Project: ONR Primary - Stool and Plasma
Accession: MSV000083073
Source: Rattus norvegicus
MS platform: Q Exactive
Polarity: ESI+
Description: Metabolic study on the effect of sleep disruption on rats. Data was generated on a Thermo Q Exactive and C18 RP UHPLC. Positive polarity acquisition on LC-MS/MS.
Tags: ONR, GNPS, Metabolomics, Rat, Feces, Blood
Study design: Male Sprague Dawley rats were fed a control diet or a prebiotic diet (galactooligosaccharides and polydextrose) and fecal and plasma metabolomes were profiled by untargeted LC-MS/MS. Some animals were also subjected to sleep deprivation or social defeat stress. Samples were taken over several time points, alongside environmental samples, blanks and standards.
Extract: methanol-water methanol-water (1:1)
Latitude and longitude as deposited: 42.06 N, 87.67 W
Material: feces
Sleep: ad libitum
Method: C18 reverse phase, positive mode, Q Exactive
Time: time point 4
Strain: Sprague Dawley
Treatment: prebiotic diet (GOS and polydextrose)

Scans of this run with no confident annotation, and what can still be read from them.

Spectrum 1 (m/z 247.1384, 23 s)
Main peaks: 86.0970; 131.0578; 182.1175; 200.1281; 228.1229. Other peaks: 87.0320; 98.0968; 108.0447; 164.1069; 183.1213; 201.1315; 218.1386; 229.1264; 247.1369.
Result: Not annotated.

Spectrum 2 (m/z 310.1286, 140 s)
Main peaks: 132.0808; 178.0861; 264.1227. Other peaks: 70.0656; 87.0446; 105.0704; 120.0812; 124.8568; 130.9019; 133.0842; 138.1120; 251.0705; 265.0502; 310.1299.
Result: Ion formula probably C15H20NO6+. The call may need more than this one scan. Estimated probability 0.54.
Peak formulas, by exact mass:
- m/z 87.0446 C4H7O2+
- m/z 105.0704 C8H9+
- m/z 132.0808 C9H10N+ loss of C6H10O6
- m/z 178.0861 C10H12NO2+ loss of C5H8O4
- m/z 264.1227 C14H18NO4+ loss of CH2O2
- m/z 310.1299 C15H20NO6+ (precursor)

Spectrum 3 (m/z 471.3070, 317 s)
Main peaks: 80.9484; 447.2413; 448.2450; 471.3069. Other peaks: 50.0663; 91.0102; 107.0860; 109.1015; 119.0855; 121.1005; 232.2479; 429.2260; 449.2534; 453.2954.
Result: Ion formula probably C27H44NaO5+. A better scan would help confirm this. Some main peaks are unassigned, so the spectrum may be mixed.

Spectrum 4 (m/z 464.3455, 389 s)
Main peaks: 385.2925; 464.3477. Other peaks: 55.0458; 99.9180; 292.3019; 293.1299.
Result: Ion formula probably C28H47O5+. The selected precursor is its M+1 isotope peak.

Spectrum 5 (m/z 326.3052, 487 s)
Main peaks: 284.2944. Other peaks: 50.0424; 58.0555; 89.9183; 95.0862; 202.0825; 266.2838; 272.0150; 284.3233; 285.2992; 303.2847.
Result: Ion formula probably C20H40NO2+. This ion alone may not settle the call. Estimated probability 0.59.
Peak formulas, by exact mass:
- m/z 95.0862 C7H11+
- m/z 266.2838 C18H36N+ loss of C2H4O2
- m/z 284.2944 C18H38NO+ loss of C2H2O
